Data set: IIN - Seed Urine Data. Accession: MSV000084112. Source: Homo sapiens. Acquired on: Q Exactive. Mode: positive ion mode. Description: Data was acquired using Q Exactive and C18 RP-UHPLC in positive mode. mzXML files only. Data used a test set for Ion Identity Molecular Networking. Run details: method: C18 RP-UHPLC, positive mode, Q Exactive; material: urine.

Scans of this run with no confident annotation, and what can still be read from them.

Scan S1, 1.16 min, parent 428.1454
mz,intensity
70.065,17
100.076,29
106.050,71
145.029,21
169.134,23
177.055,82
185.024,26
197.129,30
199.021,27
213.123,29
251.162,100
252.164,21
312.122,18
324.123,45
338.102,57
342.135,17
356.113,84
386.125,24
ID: Fragments with one fitting formula: 169.134 C9H17N2O+, 106.050 C3H8NO3+, 100.076 C5H10NO+, 70.065 C4H8N+. No formula scored well. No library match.

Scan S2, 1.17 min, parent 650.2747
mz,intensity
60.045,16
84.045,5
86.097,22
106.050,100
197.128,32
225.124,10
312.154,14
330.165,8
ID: Fragments with one fitting formula: 106.050 C3H8NO3+, 86.097 C5H12N+, 60.045 C2H6NO+. No formula scored well. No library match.

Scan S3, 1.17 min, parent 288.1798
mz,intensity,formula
60.081,10,C3H10N+
81.070,4,C6H9+
84.045,8,C4H6NO+
85.029,19,C4H5O2+
85.065,100,C5H9O+
95.085,7,C7H11+
99.080,16,C6H11O+
101.071,4,
123.080,8,C8H11O+
127.075,7,C7H11O2+
129.066,7,
130.050,22,C5H8NO3+
141.091,6,C8H13O2+
145.086,10,C7H13O3+
147.076,9,
158.118,4,C8H16NO2+
229.107,10,C11H17O5+
288.180,68,precursor
ID: Likely formula C14H25NO5 ([M+H]+, ion C14H26NO5+).
Ranked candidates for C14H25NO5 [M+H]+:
  0.09 C[N+](C)(C)CC(CC(=O)[O-])OC(=O)CC1CCCCO1 (in silico)
  0.91 none of these

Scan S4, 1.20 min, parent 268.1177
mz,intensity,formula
84.044,18,C4H6NO+
95.049,9,C6H7O+
95.060,5,
102.055,5,C4H8NO2+
103.039,17,C4H7O3+
110.060,5,C6H8NO+
120.081,49,C8H10N+
121.028,100,C7H5O2+
121.084,6,
123.044,15,C7H7O2+
130.050,29,C5H8NO3+
136.076,39,C8H10NO+
140.017,5,
162.055,5,C9H8NO2+
165.055,19,C9H9O3+
182.081,16,C9H12NO3+
222.112,9,C12H16NO3+
250.144,6,
ID: [M+H]+ of C13H17NO5; a weak lead is O=C(CCCO)NC(Cc1ccc(O)cc1)C(=O)O or something close to it. Class: Carboxylic acids and derivatives.

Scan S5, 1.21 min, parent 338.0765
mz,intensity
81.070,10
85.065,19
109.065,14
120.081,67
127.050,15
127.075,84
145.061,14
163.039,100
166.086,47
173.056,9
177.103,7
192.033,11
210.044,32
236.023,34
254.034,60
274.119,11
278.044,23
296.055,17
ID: Fragments with one fitting formula: 173.056 C6H9N2O4+, 145.061 C5H9N2O3+, 127.075 C7H11O2+, 127.050 C5H7N2O2+, 120.081 C8H10N+, 109.065 C7H9O+, 85.065 C5H9O+, 81.070 C6H9+. No formula scored well. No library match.

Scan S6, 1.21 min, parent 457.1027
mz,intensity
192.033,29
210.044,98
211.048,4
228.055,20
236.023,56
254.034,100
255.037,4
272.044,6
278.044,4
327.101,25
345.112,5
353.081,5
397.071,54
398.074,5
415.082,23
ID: Tentative formulas, best first: C17H21N4O9S+ 0.10. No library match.

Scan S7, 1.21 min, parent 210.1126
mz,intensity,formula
69.070,5,C5H9+
70.065,4,C4H8N+
73.029,3,C3H5O2+
73.065,2,C4H9O+
86.060,2,C4H8NO+
96.044,42,C5H6NO+
105.034,4,C7H5O+
121.028,9,C7H5O2+
122.060,3,C7H8NO+
125.071,2,
147.092,2,
149.060,2,C9H9O2+
164.071,2,C9H10NO2+
165.047,3,
165.102,4,
175.087,2,
193.097,7,
210.113,100,precursor
ID: Likely formula C11H15NO3 ([M+H]+, ion C11H16NO3+). This scan alone may not settle the call.

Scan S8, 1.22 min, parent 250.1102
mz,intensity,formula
60.081,8,C3H10N+
69.070,10,C5H9+
76.022,14,C2H6NS+
88.039,10,C3H6NO2+
91.054,25,C7H7+
105.034,9,C7H5O+
109.065,12,C7H9O+
118.032,11,C4H8NOS+
122.027,100,C3H8NO2S+
133.061,9,
137.060,77,C8H9O2+
146.027,9,C5H8NO2S+
155.070,25,C8H11O3+
164.038,45,C5H10NO3S+
173.081,28,C8H13O4+
190.076,14,
208.006,9,
233.084,42,C10H17O4S+
ID: Best ion formula, uncertain: C10H20NO4S+. This scan alone may not settle the call.

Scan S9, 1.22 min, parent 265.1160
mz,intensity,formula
84.044,12,C4H6NO+
84.081,27,C5H10N+
86.060,100,C4H8NO+
86.097,30,C5H12N+
91.054,9,C7H7+
100.076,8,C5H10NO+
128.071,20,C6H10NO2+
130.050,23,C5H8NO3+
136.076,21,C8H10NO+
137.060,11,C8H9O2+
163.003,11,
163.123,9,C10H15N2+
166.050,15,C8H8NO3+
188.070,23,C11H10NO2+
202.122,8,
207.113,11,C11H15N2O2+
248.056,8,
265.117,67,precursor
ID: Likely formula C11H18N2O4 ([M+Na]+, ion C11H18N2NaO4+). This scan alone may not settle the call.

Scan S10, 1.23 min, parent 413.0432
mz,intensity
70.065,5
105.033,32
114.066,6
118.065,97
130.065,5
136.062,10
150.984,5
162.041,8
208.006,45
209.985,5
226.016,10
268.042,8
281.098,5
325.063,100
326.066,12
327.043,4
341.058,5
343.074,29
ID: Probably not a sample metabolite as such: iron adduct ion, FeC18H17N2O6+.

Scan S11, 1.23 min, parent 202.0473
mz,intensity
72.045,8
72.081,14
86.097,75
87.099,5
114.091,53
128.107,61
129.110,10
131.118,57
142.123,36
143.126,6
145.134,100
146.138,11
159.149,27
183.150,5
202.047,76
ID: Best ion formula, uncertain: C9H9NNaO3+. Another ion of the same compound would help confirm this. Much of the strong signal is not assigned to this ion.

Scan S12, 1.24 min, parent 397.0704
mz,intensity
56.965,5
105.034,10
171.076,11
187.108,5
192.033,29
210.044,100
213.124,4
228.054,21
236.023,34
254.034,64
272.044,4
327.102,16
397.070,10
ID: Fragments with one fitting formula: 171.076 C7H11N2O3+. Tentative formulas, best first: C16H17N2O8S+ 0.28. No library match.

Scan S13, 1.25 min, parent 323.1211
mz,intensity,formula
60.081,8,C3H10N+
61.040,14,
85.029,15,C4H5O2+
121.028,43,C7H5O2+
123.053,12,C4H8N2NaO+
144.102,4,C7H14NO2+
145.050,8,C6H9O4+
151.048,6,C5H8N2NaO2+
152.032,8,C5H7NNaO3+
167.070,4,C9H11O3+
176.069,6,C8H11NNaO2+
190.072,7,C8H11N2NaO2+•
195.063,18,C8H12NaO4+
236.088,4,C10H15NNaO4+
278.099,10,C12H17NNaO5+
305.026,6,
306.094,24,C13H17NNaO6+
323.121,100,precursor
ID: Likely formula C13H20N2O6 ([M+Na]+, ion C13H20N2NaO6+). Class: Carboxylic acids and derivatives. This scan alone may not settle the call.

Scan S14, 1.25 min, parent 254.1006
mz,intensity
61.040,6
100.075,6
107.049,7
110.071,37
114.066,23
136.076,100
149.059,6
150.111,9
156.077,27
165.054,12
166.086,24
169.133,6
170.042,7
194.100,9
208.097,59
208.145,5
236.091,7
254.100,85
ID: Best ion formula, uncertain: C10H17NNaO5+. Another ion of the same compound would help confirm this.

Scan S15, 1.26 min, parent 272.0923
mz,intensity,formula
61.040,6,
72.081,81,C4H10N+
107.049,3,C7H7O+
131.048,4,C9H7O+
133.065,37,C9H9O+
147.081,25,C10H11O+
152.032,8,C5H7NNaO3+
175.076,12,
186.020,27,C5H9NNaO3S+
192.065,4,
201.160,9,
208.080,9,
211.108,5,
213.022,30,
227.037,8,
230.083,4,C8H17NNaO3S+
237.022,5,
272.092,100,precursor
ID: Likely formula C10H19NO4S ([M+Na]+, ion C10H19NNaO4S+). Class: Carboxylic acids and derivatives. This scan alone may not settle the call.
Ranked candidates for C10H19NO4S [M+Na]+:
  0.28 N-acetylfelinine*, CC(=O)NC(CSC(C)(C)CCO)C(=O)O
  0.03 CCCCC(O)SCC(NC(C)=O)C(=O)O (in silico)
  0.69 none of these

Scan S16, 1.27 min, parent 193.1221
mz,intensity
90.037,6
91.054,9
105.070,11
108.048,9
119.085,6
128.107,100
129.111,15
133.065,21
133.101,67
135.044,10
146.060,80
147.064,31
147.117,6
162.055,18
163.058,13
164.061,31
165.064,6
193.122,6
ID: Likely formula C12H16O2 ([M+H]+, ion C12H17O2+). Much of the strong signal is not assigned to this ion.

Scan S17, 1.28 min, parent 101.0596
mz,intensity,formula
53.039,7,C4H5+
55.055,46,C4H7+
59.061,7,
61.040,100,
71.049,21,C4H7O+
83.049,34,C5H7O+
101.060,11,precursor
ID: Likely formula C5H8O2 ([M+H]+, ion C5H9O2+).
Ranked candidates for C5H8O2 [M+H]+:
  0.12 Glutaraldehyde, O=CCCCC=O
  0.06 2(3H)-Furanone, dihydro-3-methyl-, (R)-, CC1CCOC1=O
  0.05 Tiglic acid, CC=C(C)C(=O)O
  0.04 4-Oxopentanal, CC(=O)CCC=O
  0.03 4-hydroxy-2-methylbut-2-enal, CC(C=O)=CCO
  0.70 none of these

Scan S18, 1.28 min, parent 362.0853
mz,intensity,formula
85.029,12,C4H5O2+
86.097,10,C5H12N+
105.033,39,C7H5O+
106.037,16,
114.066,18,
116.071,16,C5H10NO2+
118.065,100,C8H8N+
123.044,16,C7H7O2+
147.044,20,C9H7O2+
151.075,21,C9H11O2+
167.106,11,C10H15O2+
169.086,10,C9H13O3+
186.052,84,C9H9NNaO2+
199.021,24,C6H8NaO6+
227.001,12,
234.024,35,C7H8NO8+
276.046,57,
362.085,30,precursor
ID: Likely formula C15H17NO8 ([M+Na]+, ion C15H17NNaO8+).

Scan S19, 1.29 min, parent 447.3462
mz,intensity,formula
61.040,23,
69.070,18,C5H9+
95.085,19,C7H11+
97.101,11,C7H13+
107.086,11,C8H11+
109.101,24,C8H13+
133.065,69,C9H9O+
133.101,13,C10H13+
135.117,27,C10H15+
165.164,12,C12H21+
175.075,77,C11H11O2+
175.148,41,C13H19+
190.051,17,
193.086,100,C11H13O3+
193.159,50,C13H21O+
194.089,12,
211.096,13,C11H15O4+
211.169,21,C13H23O2+
ID: Best ion formula, uncertain: C28H47O4+. This scan alone may not settle the call.

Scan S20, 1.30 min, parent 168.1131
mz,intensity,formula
84.081,1,C5H10N+
98.096,12,C6H12N+
100.076,2,C5H10NO+
107.086,1,
112.051,2,C4H6N3O+
121.076,3,C7H9N2+
121.101,1,
123.044,1,
123.055,2,C6H7N2O+
123.080,1,
124.050,1,C5H6N3O+
125.071,1,C6H9N2O+
126.091,1,C7H12NO+
140.118,2,C7H14N3+
149.071,3,
152.035,1,
153.090,14,C7H11N3O+•
168.113,100,precursor
ID: Likely formula C8H13N3O ([M+H]+, ion C8H14N3O+).

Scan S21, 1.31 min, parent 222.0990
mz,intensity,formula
105.034,100,
106.037,13,
119.049,9,
147.044,99,
165.065,78,C6H7N5O+•
166.073,11,C6H8N5O+
180.065,7,
222.098,31,precursor
ID: [M+H]+ of C9H11N5O2; best candidate, uncertain: Isosepiapterin, CCC(=O)C1=Nc2c([nH]c(N)nc2=O)NC1. Class: Pteridines and derivatives.
Ranked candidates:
  0.61 Isosepiapterin, CCC(=O)C1=Nc2c([nH]c(N)nc2=O)NC1 as [M+H]+
  0.08 Dihydrobiopterin, CC(O)C(O)C1=Nc2c([nH]c(N)nc2=O)NC1 as [M+H-H2O]+
  0.31 none of these

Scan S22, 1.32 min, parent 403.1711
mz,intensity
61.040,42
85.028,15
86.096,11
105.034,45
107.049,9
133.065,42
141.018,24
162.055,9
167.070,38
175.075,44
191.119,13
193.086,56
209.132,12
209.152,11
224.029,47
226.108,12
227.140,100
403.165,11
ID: Mass differences fit C6H8O6 to 227.140. Fragments with one fitting formula: 141.018 C6H5O4+, 107.049 C7H7O+, 86.096 C5H12N+, 85.028 C4H5O2+. No formula scored well. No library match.

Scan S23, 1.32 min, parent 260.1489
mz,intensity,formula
61.040,39,
70.065,45,C4H8N+
84.045,18,C4H6NO+
84.081,83,C5H10N+
86.097,60,C5H12N+
102.055,18,C4H8NO2+
107.049,23,C7H7O+
130.050,35,C5H8NO3+
132.102,19,C6H14NO2+
136.076,46,C8H10NO+
146.060,40,C9H8NO+
151.075,25,C9H11O2+
154.123,60,C9H16NO+
158.060,21,C10H8NO+
173.071,36,
174.055,26,
188.071,100,
202.050,43,
ID: Likely formula C12H21NO5 ([M+H]+, ion C12H22NO5+). This scan alone may not settle the call.

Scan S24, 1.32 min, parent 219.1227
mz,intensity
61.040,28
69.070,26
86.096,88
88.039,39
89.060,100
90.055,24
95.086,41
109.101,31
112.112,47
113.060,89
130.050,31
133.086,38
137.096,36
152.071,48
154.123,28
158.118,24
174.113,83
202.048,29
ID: Fragments with one fitting formula: 174.113 C8H16NO3+, 158.118 C8H16NO2+, 154.123 C9H16NO+, 133.086 C6H13O3+, 113.060 C6H9O2+, 112.112 C7H14N+, 109.101 C8H13+, 95.086 C7H11+, 89.060 C4H9O2+, 86.096 C5H12N+, 69.070 C5H9+. No formula scored well. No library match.

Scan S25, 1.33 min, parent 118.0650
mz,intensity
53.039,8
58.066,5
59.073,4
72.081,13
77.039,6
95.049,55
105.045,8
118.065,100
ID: Best ion formula, uncertain: C8H8N+.
